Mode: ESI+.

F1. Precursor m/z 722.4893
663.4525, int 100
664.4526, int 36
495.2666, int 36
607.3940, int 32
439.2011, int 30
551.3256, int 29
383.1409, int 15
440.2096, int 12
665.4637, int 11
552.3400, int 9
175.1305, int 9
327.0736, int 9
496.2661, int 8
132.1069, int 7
Best ion formula, uncertain: C44H69NO5P+. Eluted at 9.2 min.
Assigned peaks: 665.4637 C42H66O4P+ (C2H3NO lost); 664.4526 C41H63NO4P+ (C3H6O lost); 663.4525 C42H64O4P+ (C2H5NO lost); 551.3256 C34H48O4P+; 495.2666 C30H40O4P+; 439.2011 C26H32O4P+

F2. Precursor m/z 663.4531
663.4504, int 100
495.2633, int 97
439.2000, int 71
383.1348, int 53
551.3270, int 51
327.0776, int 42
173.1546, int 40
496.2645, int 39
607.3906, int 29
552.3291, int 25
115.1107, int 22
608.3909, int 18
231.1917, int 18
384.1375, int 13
Likely Tris(2,4-di-tert-butylphenyl)phosphate, CC(C)(C)c1ccc(OP(=O)(Oc2ccc(C(C)(C)C)cc2C(C)(C)C)Oc2ccc(C(C)(C)C)cc2C(C)(C)C)c(C(C)(C)C)c1 (C42H63O4P, [M+H]+). Eluted at 9.2 min.
Assigned peaks: 663.4504 C42H64O4P+ (precursor); 607.3906 C38H56O4P+ (C4H8 lost); 551.3270 C34H48O4P+; 495.2633 C30H40O4P+; 439.2000 C26H32O4P+; 115.1107 C7H15O+
Ranked candidates for C42H63O4P [M+H]+: 80% Tris(2,4-di-tert-butylphenyl)phosphate, CC(C)(C)c1ccc(OP(=O)(Oc2ccc(C(C)(C)C)cc2C(C)(C)C)Oc2ccc(C(C)(C)C)cc2C(C)(C)C)c(C(C)(C)C)c1; 20% none of these

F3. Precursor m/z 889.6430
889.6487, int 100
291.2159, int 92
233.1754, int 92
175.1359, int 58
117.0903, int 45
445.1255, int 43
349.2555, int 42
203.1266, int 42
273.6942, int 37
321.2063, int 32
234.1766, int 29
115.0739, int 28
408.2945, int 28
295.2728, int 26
Best ion formula, uncertain: C45H93O16+. A better scan would help confirm this. Eluted at 9.2 min.

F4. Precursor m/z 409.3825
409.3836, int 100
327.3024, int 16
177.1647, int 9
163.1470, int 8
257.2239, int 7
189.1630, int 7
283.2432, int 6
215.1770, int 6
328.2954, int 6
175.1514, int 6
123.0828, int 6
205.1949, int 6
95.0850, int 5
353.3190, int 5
Best ion formula, uncertain: C30H49+. Eluted at 9.2 min.

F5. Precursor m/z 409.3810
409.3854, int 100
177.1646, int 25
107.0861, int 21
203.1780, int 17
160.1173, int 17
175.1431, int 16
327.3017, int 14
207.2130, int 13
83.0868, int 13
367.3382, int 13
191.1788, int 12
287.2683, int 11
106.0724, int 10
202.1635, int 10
Best ion formula, uncertain: C30H49+. A better scan would help confirm this. Eluted at 9.2 min.

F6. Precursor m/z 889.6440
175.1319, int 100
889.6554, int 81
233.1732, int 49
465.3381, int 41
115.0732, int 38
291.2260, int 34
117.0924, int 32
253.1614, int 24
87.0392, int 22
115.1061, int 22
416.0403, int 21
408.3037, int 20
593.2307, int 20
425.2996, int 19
Best ion formula, uncertain: C45H93O16+. Eluted at 9.3 min.

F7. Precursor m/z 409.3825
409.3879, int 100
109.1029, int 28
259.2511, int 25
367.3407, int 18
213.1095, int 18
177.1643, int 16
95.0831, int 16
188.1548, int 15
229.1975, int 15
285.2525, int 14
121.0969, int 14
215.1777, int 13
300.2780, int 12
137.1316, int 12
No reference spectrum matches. Formula: undetermined. Eluted at 9.3 min.

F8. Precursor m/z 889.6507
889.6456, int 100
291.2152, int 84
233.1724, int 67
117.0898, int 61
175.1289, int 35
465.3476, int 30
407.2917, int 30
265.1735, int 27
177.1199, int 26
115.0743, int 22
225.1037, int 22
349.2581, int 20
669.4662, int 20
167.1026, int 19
Tentatively CC(O)COC(C)COC(C)COC(C)COC(C)COC(C)COC(C)COC(C)COC(C)COC(C)COC(C)COC(C)COC(C)COC(C)COC(C)CO (C45H92O16, [M+H]+). A better scan would help confirm this. Eluted at 9.3 min.
Assigned peaks: 889.6456 C45H93O16+ (precursor); 465.3476 C35H45+; 407.2917 C28H39O2+; 349.2581 C18H37O6+; 291.2152 C15H31O5+; 233.1724 C12H25O4+; 117.0898 C6H13O2+; 115.0743 C6H11O2+
Ranked candidates for C45H92O16 [M+H]+: 61% CC(O)COC(C)COC(C)COC(C)COC(C)COC(C)COC(C)COC(C)COC(C)COC(C)COC(C)COC(C)COC(C)COC(C)COC(C)CO; 39% none of these

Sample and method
Organism: Homo sapiens
Acquired on: maXis
Preparation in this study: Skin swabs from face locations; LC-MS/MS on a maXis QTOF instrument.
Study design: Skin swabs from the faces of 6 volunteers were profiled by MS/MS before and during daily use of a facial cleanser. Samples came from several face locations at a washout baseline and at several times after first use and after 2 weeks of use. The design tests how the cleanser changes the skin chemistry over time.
This injection: time: day 1, 8 hours after first use; treatment: Colgate facial cleanser; material: facial skin swab
Title: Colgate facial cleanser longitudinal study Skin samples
